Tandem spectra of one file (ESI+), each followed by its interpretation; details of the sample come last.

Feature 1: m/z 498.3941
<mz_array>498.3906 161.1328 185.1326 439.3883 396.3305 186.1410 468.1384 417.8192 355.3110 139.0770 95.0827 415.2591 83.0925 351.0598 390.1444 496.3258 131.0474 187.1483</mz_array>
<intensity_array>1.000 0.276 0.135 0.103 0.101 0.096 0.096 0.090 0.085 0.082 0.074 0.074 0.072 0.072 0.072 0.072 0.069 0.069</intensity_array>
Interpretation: Fragments: 439.3883 C31H51O+, 185.1326 C14H17+, 161.1328 C12H17+, 131.0474 C9H7O+. Tentative composition C32H52NO3+. RT = 568 s

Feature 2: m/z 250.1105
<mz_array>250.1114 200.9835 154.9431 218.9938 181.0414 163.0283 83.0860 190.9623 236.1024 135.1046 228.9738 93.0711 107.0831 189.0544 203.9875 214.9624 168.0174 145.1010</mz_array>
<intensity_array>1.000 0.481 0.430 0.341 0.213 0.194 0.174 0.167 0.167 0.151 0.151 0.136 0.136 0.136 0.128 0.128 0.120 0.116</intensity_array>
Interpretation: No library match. No confident formula. Low-mass fragments fit 145.1010 C11H13+, 83.0860 C6H11+. RT = 444 s

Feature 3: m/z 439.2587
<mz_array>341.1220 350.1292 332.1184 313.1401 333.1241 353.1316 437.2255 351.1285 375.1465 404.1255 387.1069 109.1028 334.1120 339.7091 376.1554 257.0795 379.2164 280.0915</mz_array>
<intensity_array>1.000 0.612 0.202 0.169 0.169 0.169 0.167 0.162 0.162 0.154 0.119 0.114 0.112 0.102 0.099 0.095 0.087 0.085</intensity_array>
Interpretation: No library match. No confident formula. RT = 557 s

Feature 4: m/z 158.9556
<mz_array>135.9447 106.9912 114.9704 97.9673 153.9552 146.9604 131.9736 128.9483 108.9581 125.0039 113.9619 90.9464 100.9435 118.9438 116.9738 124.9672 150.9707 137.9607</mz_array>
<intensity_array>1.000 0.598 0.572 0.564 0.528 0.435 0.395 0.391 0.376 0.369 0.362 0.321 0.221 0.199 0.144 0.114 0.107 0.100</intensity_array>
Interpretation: Reads as inorganic or metal-containing ion. (p = 0.80). RT = 901 s

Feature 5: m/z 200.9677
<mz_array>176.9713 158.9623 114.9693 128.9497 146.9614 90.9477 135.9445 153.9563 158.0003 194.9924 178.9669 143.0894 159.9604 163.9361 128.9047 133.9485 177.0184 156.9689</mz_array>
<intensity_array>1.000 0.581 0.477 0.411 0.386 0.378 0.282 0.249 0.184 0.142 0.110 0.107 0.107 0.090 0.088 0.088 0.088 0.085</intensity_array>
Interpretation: Reads as inorganic or metal-containing ion. (p = 0.80). RT = 900 s

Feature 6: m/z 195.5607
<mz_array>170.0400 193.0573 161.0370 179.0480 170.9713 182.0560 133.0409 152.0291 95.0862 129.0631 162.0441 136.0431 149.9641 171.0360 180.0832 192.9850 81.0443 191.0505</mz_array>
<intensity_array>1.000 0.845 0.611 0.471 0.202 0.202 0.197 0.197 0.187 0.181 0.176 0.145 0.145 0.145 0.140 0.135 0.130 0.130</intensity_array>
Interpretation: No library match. No confident formula. RT = 516 s

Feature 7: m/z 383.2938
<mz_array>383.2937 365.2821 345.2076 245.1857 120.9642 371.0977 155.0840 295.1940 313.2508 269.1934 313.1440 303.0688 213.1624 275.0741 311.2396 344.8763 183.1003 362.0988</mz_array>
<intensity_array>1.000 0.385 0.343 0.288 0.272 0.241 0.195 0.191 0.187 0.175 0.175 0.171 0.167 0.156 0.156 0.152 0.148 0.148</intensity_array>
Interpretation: Tentative composition C26H39O2+. Much of the strong signal is not assigned to this ion. RT = 471 s

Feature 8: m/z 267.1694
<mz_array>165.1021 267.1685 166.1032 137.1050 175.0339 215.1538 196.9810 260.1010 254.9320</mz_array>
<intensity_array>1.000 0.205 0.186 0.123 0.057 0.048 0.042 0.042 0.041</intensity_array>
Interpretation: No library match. Tentative formulas, best first: C14H23N2O3+, score 0.09. RT = 459 s

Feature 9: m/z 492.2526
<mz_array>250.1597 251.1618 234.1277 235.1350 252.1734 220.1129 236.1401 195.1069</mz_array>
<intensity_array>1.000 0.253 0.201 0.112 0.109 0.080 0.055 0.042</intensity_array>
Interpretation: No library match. Tentative formulas, best first: C26H39NO6P+, score 0.11. RT = 533 s

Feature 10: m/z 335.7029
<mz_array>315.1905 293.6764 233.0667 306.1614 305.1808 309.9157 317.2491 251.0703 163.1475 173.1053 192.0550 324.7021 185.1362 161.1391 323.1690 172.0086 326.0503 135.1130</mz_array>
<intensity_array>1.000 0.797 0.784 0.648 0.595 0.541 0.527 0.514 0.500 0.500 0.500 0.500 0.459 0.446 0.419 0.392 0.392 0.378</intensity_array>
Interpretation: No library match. No confident formula. RT = 524 s

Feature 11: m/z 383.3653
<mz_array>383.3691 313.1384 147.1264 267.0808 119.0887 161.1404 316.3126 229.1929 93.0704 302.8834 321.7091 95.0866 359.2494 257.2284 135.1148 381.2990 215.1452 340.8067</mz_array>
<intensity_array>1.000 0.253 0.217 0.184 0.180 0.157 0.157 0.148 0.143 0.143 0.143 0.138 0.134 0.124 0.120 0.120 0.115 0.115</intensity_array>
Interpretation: Tentative composition C28H47+. A better scan would help confirm this. RT = 645 s

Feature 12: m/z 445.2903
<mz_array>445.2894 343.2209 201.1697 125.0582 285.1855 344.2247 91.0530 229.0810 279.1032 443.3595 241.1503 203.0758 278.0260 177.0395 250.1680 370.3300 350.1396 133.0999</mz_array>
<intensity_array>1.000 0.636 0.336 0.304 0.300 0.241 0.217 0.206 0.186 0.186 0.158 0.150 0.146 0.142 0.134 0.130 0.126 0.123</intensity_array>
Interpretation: The ion is C25H42NaO5+. A better scan would help confirm this. RT = 517 s

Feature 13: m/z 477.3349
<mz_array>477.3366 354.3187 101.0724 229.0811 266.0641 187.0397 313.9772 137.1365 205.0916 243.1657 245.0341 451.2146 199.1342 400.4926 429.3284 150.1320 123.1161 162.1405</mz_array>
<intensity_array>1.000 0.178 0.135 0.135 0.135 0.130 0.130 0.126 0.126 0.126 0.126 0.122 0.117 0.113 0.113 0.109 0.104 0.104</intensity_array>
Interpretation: Tentative composition C30H46NaO3+. Another ion of the same compound would help confirm this. RT = 595 s

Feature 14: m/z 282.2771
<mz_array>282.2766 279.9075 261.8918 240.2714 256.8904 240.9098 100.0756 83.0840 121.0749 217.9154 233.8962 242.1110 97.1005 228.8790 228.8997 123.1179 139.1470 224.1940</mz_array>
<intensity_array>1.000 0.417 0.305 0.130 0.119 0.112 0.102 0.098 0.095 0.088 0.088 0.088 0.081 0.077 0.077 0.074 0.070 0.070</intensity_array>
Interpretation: Tentative composition C18H36NO+. A better scan would help confirm this. RT = 756 s

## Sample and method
Source: Citrus sinensis
Acquired on: maXis 4G
Preparation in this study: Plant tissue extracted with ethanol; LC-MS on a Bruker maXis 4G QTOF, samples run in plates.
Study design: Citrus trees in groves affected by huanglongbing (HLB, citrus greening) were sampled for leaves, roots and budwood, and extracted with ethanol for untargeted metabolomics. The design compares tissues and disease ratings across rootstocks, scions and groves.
Run details: strain: Ruby Red; hlb disease rating: 3; material: Roots; genotype: rootstock: 897 (Cleo x Flying Dragon Trifoliate); health: Non-Survivor
Study: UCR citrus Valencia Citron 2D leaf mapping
